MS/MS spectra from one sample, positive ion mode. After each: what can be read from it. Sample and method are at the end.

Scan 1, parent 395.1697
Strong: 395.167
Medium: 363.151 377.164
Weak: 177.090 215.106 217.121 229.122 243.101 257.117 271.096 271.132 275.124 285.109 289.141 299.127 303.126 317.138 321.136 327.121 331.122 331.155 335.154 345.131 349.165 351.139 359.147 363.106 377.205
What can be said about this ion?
Ion C20H27O8+, likely [M+H]+ of C20H26O8; structure open. Retention time: 5.6 min.

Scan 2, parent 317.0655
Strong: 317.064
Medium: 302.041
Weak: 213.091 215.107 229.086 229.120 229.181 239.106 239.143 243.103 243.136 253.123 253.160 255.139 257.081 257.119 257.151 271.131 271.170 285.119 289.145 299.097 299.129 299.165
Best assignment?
The ion is C16H13O7+. Retention time: 5.6 min.

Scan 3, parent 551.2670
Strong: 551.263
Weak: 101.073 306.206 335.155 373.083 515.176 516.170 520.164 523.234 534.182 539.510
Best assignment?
The ion is C23H44NaO13+. This ion alone may not settle the call. Retention time: 5.7 min.

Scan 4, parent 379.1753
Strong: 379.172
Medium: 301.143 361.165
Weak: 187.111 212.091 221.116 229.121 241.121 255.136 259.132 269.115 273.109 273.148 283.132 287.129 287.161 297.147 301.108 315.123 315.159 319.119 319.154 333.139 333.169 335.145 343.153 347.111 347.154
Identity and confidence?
Ion C20H27O7+, likely [M+H]+ of C20H26O7; structure open. Retention time: 5.7 min.

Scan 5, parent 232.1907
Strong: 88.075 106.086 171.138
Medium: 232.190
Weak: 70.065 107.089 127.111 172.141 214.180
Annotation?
Likely N,N-bis(2-hydroxyethyl)octanamide, CCCCCCCC(=O)N(CCO)CCO (C12H25NO3, [M+H]+). Retention time: 5.7 min.
Fragment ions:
  232.190 = C12H26NO3+ precursor
  214.180 = C12H24NO2+
  171.138 = C10H19O2+
  106.086 = C4H12NO2+
  88.075 = C4H10NO+
  70.065 = C4H8N+
Structure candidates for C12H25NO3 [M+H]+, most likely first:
  0.78 N,N-bis(2-hydroxyethyl)octanamide, CCCCCCCC(=O)N(CCO)CCO
  0.22 none of these

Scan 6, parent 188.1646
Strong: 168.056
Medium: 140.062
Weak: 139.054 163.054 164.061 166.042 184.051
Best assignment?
The ion is C10H22NO2+. This scan alone may not settle the call. Retention time: 5.7 min.

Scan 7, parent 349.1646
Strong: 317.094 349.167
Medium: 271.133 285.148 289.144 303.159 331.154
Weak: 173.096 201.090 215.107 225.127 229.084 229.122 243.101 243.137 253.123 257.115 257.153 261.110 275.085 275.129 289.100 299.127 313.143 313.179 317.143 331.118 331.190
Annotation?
Precursor loses H2O to 331.154, 2 H2O to 313.143, CH2O2 to 303.159, CH2O2 + H2O to 285.148. No formula scored well. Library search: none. Retention time: 5.7 min.

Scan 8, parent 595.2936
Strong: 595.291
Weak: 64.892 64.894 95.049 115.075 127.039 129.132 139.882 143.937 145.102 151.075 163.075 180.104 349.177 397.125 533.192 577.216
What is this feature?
The ion is C25H48NaO14+. This ion alone may not settle the call. Retention time: 5.8 min.

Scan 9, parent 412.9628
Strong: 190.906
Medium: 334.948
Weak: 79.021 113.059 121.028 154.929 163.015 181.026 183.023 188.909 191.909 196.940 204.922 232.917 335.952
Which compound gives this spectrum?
Likely inorganic or metal-containing ion. Retention time: 5.8 min.

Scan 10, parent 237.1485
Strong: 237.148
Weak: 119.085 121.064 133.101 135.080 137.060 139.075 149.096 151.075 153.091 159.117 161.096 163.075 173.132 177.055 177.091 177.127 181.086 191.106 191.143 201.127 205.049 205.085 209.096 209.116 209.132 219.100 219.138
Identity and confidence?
Ion C14H21O3+, likely [M+H]+ of C14H20O3; structure open. Retention time: 5.8 min.
Fragment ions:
  237.148 = C14H21O3+ precursor
  219.138 = C14H19O2+
  209.116 = C12H17O3+
  201.127 = C14H17O+
  191.143 = C13H19O+
  191.106 = C12H15O2+
  181.086 = C10H13O3+
  177.127 = C12H17O+
  177.091 = C11H13O2+
  173.132 = C13H17+
  163.075 = C10H11O2+
  161.096 = C11H13O+
  159.117 = C12H15+
  153.091 = C9H13O2+
  151.075 = C9H11O2+
  149.096 = C10H13O+
  139.075 = C8H11O2+
  137.060 = C8H9O2+
  135.080 = C9H11O+
  133.101 = C10H13+
  121.064 = C8H9O+
  119.085 = C9H11+

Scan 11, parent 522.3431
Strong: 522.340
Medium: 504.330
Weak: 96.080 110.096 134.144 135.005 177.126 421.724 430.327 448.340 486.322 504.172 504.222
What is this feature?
Best ion formula, uncertain: C29H48NO7+. This scan alone may not settle the call. Retention time: 5.8 min.
Fragment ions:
  522.340 = C29H48NO7+ precursor
  504.330 = C29H46NO6+
  448.340 = C27H46NO4+
  110.096 = C7H12N+

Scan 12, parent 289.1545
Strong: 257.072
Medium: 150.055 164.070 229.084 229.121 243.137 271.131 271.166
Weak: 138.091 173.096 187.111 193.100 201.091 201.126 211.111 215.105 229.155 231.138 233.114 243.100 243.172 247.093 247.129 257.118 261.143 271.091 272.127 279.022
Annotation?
The ion is C16H21N2O3+. This scan alone may not settle the call. Retention time: 5.9 min.

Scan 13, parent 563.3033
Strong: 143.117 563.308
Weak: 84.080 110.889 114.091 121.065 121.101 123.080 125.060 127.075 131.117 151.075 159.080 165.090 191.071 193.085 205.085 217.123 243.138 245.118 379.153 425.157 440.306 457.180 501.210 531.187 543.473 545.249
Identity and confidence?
Small ions: 143.117 C7H15N2O+, 131.117 C6H15N2O+, 127.075 C7H11O2+, 125.060 C7H9O2+, 123.080 C8H11O+, 121.101 C9H13+, 121.065 C8H9O+, 114.091 C6H12NO+, 84.080 C5H10N+. Commonly read as 84.080 (lysine or pipecolate immonium), though other structures fit. No formula scored well. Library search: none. Retention time: 5.9 min.

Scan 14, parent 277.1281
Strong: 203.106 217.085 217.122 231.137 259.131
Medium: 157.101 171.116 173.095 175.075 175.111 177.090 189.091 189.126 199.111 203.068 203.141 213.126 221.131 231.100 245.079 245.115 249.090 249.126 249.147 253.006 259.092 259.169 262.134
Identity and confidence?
Best ion formula, uncertain: C12H21O7+. This scan alone may not settle the call. Retention time: 6.1 min.

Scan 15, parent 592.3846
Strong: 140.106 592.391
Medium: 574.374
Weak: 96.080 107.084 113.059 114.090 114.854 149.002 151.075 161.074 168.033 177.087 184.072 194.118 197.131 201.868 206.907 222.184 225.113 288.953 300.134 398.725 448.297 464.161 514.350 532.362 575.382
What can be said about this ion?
Precursor loses C2H4O2 to 532.362. Small ions: 140.106 C8H14NO+, 96.080 C6H10N+. No formula scored well. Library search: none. Retention time: 6.1 min.

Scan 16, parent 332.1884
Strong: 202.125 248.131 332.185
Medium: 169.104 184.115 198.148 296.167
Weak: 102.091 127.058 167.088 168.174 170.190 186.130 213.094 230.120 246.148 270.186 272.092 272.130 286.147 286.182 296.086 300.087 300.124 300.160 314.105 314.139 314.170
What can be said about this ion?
Precursor loses 2 H2O to 296.167, C6H10O4 to 186.130. Ranked ion formulas (unconfirmed): C16H30NO4S+, score 0.78. If right, neutral C16H29NO4S, [M+H]+. Assuming C16H30NO4S+: main product ions: 296.167 C16H26NO2S+, 286.182 C15H28NO2S+, 286.147 C14H24NO3S+, 272.130 C13H22NO3S+, 248.131 C11H22NO3S+, 246.148 C15H20NO2+, 230.120 C11H20NO2S+, 213.094 C11H17O2S+, 202.125 C10H20NOS+, 198.148 C11H20NO2+, 186.130 C10H20NS+, 184.115 C10H18NS+, 170.190 C11H24N+, 169.104 C10H17S+, 168.174 C11H22N+, 167.088 C10H15S+. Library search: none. Retention time: 6.1 min.

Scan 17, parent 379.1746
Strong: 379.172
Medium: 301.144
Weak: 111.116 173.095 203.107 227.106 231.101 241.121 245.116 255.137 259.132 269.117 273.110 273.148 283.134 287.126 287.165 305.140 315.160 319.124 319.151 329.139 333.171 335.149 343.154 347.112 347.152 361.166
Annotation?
The ion is C20H27O7+. This scan alone may not settle the call. Retention time: 6.1 min.

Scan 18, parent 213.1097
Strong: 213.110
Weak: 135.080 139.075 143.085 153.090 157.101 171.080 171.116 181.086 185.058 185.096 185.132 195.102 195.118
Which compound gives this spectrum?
The ion is C9H18NaO4+. This ion alone may not settle the call. Retention time: 6.1 min.

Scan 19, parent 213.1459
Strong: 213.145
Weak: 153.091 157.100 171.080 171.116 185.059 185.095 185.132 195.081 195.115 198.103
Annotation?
Small ions: 153.091 C9H13O2+. No formula scored well. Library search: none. Retention time: 6.3 min.

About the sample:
Source given for the study: environmental samples
Mass spectrometer: LTQ Orbitrap Elite
Preparation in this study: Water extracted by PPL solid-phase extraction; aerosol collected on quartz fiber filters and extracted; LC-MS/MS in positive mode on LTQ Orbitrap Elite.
This injection: material: seawater or river water; site: Border Field; setting: surf zone; method: LC-MS/MS positive mode, LTQ Orbitrap Elite; latitude and longitude as deposited: 32.54 N, 117.13 W; extract: PPL solid-phase extraction
Study: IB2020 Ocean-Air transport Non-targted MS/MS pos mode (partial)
